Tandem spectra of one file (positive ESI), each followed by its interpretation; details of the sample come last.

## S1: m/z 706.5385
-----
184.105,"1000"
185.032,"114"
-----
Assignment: Tentative composition C38H77NO8P+. A better scan would help confirm this. Much of the strong signal is not assigned to this ion. Retention time: 1669 s.

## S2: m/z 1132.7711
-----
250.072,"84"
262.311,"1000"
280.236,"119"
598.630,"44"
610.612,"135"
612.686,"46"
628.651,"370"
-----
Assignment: Composition C60H110NO18+; not identified further. A better scan would help confirm this. Much of the strong signal is not assigned to this ion. Retention time: 1669 s.

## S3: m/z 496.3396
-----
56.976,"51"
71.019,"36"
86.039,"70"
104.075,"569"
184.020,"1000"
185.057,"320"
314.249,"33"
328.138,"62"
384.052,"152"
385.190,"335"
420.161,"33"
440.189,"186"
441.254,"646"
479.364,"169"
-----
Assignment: Tentative composition C24H51NO7P+. Much of the strong signal is not assigned to this ion. Retention time: 1670 s.

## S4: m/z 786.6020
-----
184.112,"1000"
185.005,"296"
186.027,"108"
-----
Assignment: Tentative composition C44H85NO8P+. Retention time: 1667 s.

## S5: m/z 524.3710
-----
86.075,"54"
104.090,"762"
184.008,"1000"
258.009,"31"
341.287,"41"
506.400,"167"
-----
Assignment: Tentative composition C26H55NO7P+. Retention time: 1670 s.

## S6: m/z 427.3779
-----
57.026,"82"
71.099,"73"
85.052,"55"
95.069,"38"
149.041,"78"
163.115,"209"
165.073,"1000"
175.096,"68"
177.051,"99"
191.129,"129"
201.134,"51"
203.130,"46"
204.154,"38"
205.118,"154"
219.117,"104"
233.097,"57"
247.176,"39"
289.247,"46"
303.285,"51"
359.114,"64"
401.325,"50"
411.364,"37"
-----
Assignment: Tentative composition C26H51O4+. A better scan would help confirm this. Much of the strong signal is not assigned to this ion. Retention time: 1670 s.

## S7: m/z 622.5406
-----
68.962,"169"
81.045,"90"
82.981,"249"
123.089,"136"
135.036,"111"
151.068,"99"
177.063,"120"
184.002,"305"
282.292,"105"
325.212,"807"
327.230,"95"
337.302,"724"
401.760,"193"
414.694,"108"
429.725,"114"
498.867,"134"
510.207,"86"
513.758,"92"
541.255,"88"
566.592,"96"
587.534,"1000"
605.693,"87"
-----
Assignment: Tentative composition C38H72NO5+. A better scan would help confirm this. Much of the strong signal is not assigned to this ion. Retention time: 1670 s.

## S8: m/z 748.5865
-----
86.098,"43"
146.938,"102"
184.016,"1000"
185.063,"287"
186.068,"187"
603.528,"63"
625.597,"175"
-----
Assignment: A weak lead: PC 33:0, C41H82NO8P, [M+H]+. A better scan would help confirm this. Retention time: 1668 s.

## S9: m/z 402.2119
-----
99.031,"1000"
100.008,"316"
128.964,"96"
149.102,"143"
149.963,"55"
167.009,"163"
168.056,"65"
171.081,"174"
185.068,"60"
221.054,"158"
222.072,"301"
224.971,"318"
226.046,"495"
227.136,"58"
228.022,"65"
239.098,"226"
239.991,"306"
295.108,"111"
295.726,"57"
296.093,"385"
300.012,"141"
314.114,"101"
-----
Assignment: Likely siloxane background ion. A better scan would help confirm this. Retention time: 1668 s.

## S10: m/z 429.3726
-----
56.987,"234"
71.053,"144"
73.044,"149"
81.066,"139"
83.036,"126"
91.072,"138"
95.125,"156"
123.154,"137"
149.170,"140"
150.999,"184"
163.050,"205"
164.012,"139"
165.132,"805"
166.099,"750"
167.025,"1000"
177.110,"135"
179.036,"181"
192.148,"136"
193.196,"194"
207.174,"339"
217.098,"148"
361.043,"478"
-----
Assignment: Tentative composition C29H49O2+. Much of the strong signal is not assigned to this ion. Retention time: 1671 s.

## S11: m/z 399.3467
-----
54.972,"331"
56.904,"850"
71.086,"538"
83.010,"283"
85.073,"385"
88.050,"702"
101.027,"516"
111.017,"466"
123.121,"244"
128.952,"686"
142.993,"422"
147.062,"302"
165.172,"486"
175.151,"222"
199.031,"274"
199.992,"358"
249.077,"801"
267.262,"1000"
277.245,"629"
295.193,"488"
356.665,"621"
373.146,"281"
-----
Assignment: Tentative composition C24H47O4+. Much of the strong signal is not assigned to this ion. Retention time: 1669 s.

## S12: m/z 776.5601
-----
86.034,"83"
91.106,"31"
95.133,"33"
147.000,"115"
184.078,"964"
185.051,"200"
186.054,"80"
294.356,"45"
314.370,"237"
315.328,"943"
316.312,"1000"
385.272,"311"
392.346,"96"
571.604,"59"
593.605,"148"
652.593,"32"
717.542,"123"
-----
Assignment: Tentative composition C45H79NO7P+. Retention time: 1669 s.

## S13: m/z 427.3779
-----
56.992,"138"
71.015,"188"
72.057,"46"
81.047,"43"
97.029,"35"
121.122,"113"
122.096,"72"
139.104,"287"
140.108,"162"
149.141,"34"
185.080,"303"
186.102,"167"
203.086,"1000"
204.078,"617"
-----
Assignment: Tentative composition C26H51O4+. Retention time: 1668 s.

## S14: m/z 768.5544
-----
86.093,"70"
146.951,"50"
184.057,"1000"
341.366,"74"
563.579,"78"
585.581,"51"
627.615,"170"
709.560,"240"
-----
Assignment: Tentative composition C43H79NO8P+. Retention time: 1667 s.

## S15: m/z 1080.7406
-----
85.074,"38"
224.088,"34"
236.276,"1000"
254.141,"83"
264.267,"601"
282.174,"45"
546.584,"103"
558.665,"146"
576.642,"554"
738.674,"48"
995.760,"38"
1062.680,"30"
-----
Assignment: Tentative composition C56H106NO18+. Much of the strong signal is not assigned to this ion. Retention time: 1670 s.

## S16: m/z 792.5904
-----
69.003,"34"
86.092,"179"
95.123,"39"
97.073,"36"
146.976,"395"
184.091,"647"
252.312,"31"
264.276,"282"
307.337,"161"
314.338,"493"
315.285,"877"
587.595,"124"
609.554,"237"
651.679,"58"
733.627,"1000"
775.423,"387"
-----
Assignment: Tentative composition C46H83NO7P+. Much of the strong signal is not assigned to this ion. Retention time: 1669 s.

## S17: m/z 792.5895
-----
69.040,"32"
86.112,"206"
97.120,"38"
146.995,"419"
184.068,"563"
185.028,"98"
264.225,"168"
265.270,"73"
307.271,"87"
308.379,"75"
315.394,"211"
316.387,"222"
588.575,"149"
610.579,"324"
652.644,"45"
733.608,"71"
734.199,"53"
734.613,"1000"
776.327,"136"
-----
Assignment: Tentative composition C46H83NO7P+. Much of the strong signal is not assigned to this ion. Retention time: 1671 s.

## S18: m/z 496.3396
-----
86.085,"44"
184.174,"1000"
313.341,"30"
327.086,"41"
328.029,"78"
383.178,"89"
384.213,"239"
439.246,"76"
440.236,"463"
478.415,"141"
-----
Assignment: Tentative composition C24H51NO7P+. A better scan would help confirm this. Much of the strong signal is not assigned to this ion. Retention time: 1668 s.

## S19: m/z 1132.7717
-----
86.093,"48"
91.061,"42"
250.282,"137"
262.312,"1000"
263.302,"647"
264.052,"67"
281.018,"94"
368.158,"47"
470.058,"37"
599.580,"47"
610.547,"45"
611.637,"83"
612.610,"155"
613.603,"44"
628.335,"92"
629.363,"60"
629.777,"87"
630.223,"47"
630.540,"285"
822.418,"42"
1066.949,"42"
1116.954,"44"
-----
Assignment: Composition C60H110NO18+; not identified further. A better scan would help confirm this. Much of the strong signal is not assigned to this ion. Retention time: 1670 s.

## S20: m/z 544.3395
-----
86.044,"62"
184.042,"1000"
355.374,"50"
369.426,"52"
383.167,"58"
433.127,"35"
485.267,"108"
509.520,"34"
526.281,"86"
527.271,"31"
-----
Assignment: Tentative composition C26H52NNaO7P+. This ion alone may not settle the call. Retention time: 1667 s.

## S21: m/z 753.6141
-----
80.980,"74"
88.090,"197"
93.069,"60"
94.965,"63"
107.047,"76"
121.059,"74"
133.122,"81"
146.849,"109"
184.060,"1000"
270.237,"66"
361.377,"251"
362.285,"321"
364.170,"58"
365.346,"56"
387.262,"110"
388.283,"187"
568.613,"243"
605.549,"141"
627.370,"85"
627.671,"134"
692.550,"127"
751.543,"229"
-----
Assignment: Unassigned. Retention time: 1669 s.

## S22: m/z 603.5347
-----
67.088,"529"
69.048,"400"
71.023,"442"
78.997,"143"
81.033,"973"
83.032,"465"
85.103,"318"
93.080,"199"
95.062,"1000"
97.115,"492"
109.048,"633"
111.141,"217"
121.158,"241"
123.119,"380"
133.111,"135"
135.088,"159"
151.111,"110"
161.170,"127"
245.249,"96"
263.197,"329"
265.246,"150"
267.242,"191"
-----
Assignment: Tentative composition C39H71O4+. A better scan would help confirm this. Retention time: 1670 s.

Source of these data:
Species: Homo sapiens
MS platform: Orbitrap Eclipse
Method: MS/MS in quadrupole linear ion trap
Material: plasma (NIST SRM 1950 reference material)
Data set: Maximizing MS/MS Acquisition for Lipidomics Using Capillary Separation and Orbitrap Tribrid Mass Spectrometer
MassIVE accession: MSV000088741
